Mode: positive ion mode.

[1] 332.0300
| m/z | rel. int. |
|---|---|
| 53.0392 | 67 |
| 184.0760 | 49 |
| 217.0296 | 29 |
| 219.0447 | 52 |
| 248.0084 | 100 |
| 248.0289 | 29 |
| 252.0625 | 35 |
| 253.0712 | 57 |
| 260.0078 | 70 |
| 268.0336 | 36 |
Low-mass fragments fit 53.0392 C4H5+. Formula: undetermined. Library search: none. Eluted at 0.3 min.

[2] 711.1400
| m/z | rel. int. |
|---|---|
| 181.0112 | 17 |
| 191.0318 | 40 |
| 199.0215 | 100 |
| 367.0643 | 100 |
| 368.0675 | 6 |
Tentative composition C28H32NaO20+. Estimated probability 0.79. Eluted at 0.7 min.
Annotated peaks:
m/z 181.0112 C6H6NaO5+
m/z 191.0318 C8H8NaO4+
m/z 199.0215 C6H8NaO6+
m/z 367.0643 C14H16NaO10+

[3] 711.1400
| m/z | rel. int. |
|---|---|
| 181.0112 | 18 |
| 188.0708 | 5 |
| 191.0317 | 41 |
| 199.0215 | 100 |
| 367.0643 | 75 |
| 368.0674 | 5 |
Tentative composition C28H32NaO20+. Estimated probability 0.79. Eluted at 1.0 min.
Annotated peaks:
m/z 181.0112 C6H6NaO5+
m/z 191.0317 C8H8NaO4+
m/z 199.0215 C6H8NaO6+
m/z 367.0643 C14H16NaO10+

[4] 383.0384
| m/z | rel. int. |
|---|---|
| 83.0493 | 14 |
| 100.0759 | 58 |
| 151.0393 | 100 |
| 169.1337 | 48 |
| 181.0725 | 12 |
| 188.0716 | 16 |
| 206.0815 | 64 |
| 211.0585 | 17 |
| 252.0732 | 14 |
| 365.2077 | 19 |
Low-mass fragments fit 169.1337 C9H17N2O+, 100.0759 C5H10NO+, 83.0493 C5H7O+. Ranked ion formulas (unconfirmed): C17H17Cl2N2O2S+ 0.50. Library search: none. Eluted at 1.1 min.

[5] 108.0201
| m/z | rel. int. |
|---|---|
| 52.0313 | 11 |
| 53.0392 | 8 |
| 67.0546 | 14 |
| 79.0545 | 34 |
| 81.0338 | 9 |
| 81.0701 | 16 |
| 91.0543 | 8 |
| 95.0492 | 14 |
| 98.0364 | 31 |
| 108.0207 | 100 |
Low-mass fragments fit 53.0392 C4H5+. Formula: undetermined. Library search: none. Eluted at 1.2 min.

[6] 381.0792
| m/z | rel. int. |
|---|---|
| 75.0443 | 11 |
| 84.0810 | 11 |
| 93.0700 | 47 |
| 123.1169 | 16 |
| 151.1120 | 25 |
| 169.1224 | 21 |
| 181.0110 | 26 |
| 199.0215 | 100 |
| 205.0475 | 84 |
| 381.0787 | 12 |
Losses from the precursor: C6H8O6 to 205.0475. Ranked ion formulas (unconfirmed): C13H21N2O7S2+ 0.53. The first would be C13H20N2O7S2 as [M+H]+. Assuming C13H21N2O7S2+: fragments: 205.0475 C7H13N2OS2+, 169.1224 C10H17O2+, 151.1120 C10H15O+, 123.1169 C9H15+, 93.0700 C7H9+, 84.0810 C5H10N+, 75.0443 C3H7O2+. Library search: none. Eluted at 1.9 min.

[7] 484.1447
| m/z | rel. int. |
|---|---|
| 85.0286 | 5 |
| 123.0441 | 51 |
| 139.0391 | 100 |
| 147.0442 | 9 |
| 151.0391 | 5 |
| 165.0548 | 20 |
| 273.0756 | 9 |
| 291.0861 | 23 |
Tentatively Epicatechin 3-glucuronide, O=C(O)C1OC(OC2Cc3c(O)cc(O)cc3OC2c2ccc(O)c(O)c2)C(O)C(O)C1O or a related isomer (C21H22O12, [M+NH4]+). Likely class: Flavonoids. Estimated probability 0.52. Eluted at 1.9 min.
Annotated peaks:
m/z 85.0286 C4H5O2+
m/z 123.0441 C7H7O2+
m/z 139.0391 C7H7O3+
m/z 147.0442 C9H7O2+
m/z 151.0391 C8H7O3+
m/z 165.0548 C9H9O3+
m/z 273.0756 C15H13O5+
m/z 291.0861 C15H15O6+
Candidates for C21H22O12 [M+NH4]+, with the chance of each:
Epicatechin-3'-glucuronide, O=C(O)C1OC(Oc2cc(C3Oc4cc(O)cc(O)c4CC3O)ccc2O)C(O)C(O)C1O 0.05
Epicatechin 3-glucuronide, O=C(O)C1OC(OC2Cc3c(O)cc(O)cc3OC2c2ccc(O)c(O)c2)C(O)C(O)C1O 0.04
Epicatechin-7-glucuronide, O=C(O)C1OC(Oc2cc(O)c3c(c2)OC(c2ccc(O)c(O)c2)C(O)C3)C(O)C(O)C1O 0.04
Catechin 5-glucuronide, O=C(O)C1OC(Oc2cc(O)cc3c2CC(O)C(c2ccc(O)c(O)c2)O3)C(O)C(O)C1O 0.04
Epicatechin-4'-glucuronide, O=C(O)C1OC(Oc2ccc(C3Oc4cc(O)cc(O)c4CC3O)cc2O)C(O)C(O)C1O 0.03
none of these 0.80

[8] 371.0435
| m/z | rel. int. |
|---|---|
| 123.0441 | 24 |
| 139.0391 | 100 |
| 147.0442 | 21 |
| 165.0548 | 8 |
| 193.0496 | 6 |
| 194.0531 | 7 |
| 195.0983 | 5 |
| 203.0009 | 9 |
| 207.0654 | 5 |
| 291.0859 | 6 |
C15H15O9S+; most likely C15H14O9S as [M+H]+. No structure assigned. Likely class: Flavonoids. Estimated probability 0.97. Eluted at 2.1 min.
Annotated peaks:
m/z 123.0441 C7H7O2+
m/z 139.0391 C7H7O3+
m/z 147.0442 C9H7O2+
m/z 165.0548 C9H9O3+
m/z 193.0496 C10H9O4+
m/z 203.0009 C7H7O5S+
m/z 207.0654 C11H11O4+
m/z 291.0859 C15H15O6+ loss of SO3
Candidates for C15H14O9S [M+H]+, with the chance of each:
Catechin 3'-sulfate, O=S(=O)(O)Oc1cc(C2Oc3cc(O)cc(O)c3CC2O)ccc1O 0.06
Catechin 4'-sulfate, O=S(=O)(O)Oc1ccc(C2Oc3cc(O)cc(O)c3CC2O)cc1O 0.04
none of these 0.90

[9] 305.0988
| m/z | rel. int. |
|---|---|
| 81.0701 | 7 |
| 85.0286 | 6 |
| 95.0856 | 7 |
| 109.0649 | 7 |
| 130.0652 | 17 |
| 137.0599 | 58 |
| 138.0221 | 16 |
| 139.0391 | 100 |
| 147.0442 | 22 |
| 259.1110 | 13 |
Ranked ion formulas (unconfirmed): C12H21N2O3S2+ 0.53; C11H17N2O8+ 0.12. The first would be C12H20N2O3S2 as [M+H]+. Assuming C12H21N2O3S2+: fragment formulas: 259.1110 C11H19N2O3S+, 147.0442 C9H7O2+, 139.0391 C7H7O3+, 138.0221 C3H8NO3S+, 137.0599 C8H9O2+, 130.0652 C9H8N+, 109.0649 C7H9O+, 95.0856 C7H11+, 85.0286 C4H5O2+, 81.0701 C6H9+. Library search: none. Eluted at 2.1 min.

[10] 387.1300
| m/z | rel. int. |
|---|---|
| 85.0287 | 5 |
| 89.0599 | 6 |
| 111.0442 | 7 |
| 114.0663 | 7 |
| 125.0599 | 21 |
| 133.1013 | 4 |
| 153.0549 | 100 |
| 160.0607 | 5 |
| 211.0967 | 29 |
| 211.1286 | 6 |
C17H23O10+; most likely C17H22O10 as [M+H]+. No structure assigned. Likely class: Organooxygen compounds. Estimated probability 0.88. Eluted at 2.1 min.
Annotated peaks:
m/z 85.0287 C4H5O2+
m/z 89.0599 C4H9O2+
m/z 111.0442 C6H7O2+
m/z 125.0599 C7H9O2+
m/z 133.1013 C10H13+
m/z 153.0549 C8H9O3+
m/z 211.0967 C11H15O4+

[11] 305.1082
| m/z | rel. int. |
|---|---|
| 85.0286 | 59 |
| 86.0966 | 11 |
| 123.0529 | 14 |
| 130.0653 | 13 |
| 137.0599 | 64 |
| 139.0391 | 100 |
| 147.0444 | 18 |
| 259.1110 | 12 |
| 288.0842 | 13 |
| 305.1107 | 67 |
Low-mass fragments fit 130.0653 C9H8N+, 86.0966 C5H12N+, 85.0286 C4H5O2+. Ranked ion formulas (unconfirmed): C12H22N2O3PS+ 0.11. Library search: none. Eluted at 2.3 min.

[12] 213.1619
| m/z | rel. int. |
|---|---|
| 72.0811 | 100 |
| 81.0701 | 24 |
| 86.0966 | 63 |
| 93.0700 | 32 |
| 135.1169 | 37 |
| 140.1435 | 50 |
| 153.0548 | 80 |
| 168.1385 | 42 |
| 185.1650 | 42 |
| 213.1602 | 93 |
Low-mass fragments fit 168.1385 C10H18NO+, 135.1169 C10H15+, 93.0700 C7H9+, 86.0966 C5H12N+, 81.0701 C6H9+, 72.0811 C4H10N+. Formula: undetermined. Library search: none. Eluted at 2.6 min.

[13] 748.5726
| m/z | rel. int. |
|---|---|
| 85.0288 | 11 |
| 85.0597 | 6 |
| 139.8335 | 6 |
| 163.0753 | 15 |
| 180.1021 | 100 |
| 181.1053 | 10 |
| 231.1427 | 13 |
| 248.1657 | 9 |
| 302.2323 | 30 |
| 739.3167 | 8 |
Low-mass fragments fit 85.0288 C4H5O2+. Formula: undetermined. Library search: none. Eluted at 3.5 min.

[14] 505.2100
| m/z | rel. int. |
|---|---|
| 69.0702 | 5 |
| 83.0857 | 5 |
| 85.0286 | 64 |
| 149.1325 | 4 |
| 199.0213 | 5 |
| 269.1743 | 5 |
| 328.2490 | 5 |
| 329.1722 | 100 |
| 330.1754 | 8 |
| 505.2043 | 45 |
Low-mass fragments fit 85.0286 C4H5O2+, 69.0702 C5H9+. Formula: undetermined. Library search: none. Eluted at 3.7 min.

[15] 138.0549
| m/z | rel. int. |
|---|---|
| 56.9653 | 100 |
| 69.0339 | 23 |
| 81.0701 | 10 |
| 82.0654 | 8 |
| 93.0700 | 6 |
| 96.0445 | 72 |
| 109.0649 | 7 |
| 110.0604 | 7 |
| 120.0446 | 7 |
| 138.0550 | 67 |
Tentative composition C7H8NO2+. Eluted at 3.7 min.

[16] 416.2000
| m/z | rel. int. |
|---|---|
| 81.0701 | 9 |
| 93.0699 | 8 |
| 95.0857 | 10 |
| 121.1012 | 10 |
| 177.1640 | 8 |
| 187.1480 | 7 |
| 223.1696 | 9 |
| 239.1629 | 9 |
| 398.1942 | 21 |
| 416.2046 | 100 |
Low-mass fragments fit 121.1012 C9H13+, 95.0857 C7H11+, 93.0699 C7H9+, 81.0701 C6H9+. Formula: undetermined. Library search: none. Eluted at 3.8 min.

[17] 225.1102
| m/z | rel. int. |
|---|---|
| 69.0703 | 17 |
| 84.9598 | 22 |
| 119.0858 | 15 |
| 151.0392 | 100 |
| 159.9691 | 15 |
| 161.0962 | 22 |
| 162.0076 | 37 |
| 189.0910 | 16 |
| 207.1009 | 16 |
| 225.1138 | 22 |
Tentative composition C12H17O4+. Estimated probability 0.83. Eluted at 4.6 min.
Annotated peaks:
m/z 69.0703 C5H9+
m/z 119.0858 C9H11+
m/z 151.0392 C8H7O3+ loss of C4H10O
m/z 161.0962 C11H13O+ loss of CH2O2 + H2O
m/z 189.0910 C12H13O2+ loss of 2 H2O
m/z 207.1009 C12H15O3+ loss of H2O
m/z 225.1138 C12H17O4+ (precursor)

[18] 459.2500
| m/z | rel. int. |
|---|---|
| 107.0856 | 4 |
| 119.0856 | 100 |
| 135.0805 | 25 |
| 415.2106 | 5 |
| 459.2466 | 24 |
Low-mass fragments fit 135.0805 C9H11O+, 119.0856 C9H11+. Ranked ion formulas (unconfirmed): C25H35N2O6+ 0.33. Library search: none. Eluted at 4.9 min.

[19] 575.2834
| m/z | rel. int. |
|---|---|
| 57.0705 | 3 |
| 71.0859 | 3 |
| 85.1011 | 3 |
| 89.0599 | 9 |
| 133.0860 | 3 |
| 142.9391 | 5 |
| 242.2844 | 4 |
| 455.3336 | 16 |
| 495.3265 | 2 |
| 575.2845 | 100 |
Low-mass fragments fit 133.0860 C6H13O3+, 89.0599 C4H9O2+, 85.1011 C6H13+, 71.0859 C5H11+, 57.0705 C4H9+. Formula: undetermined. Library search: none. Eluted at 5.3 min.

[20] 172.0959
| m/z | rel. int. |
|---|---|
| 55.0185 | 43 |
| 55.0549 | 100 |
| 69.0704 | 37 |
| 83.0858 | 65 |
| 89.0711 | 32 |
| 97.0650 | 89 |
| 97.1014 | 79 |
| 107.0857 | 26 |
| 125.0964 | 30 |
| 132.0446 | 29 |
C8H14NO3+; most likely C8H13NO3 as [M+H]+. No structure assigned. Estimated probability 0.77. Eluted at 8.9 min.
Annotated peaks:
m/z 55.0185 C3H3O+
m/z 55.0549 C4H7+
m/z 69.0704 C5H9+
m/z 83.0858 C6H11+ loss of C2H3NO3
m/z 97.0650 C6H9O+ loss of C2H5NO2
m/z 97.1014 C7H13+ loss of CHNO3

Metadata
Species: Homo sapiens
MS platform: Q Exactive
Preparation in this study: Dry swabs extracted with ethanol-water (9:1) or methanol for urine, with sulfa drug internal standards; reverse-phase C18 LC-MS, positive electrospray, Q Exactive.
Material: urine
Extract: methanol
Clinical group: healthy
Method: C18 positive ESI, Q Exactive
Dataset: Amerindians UrbanizationGradient
MassIVE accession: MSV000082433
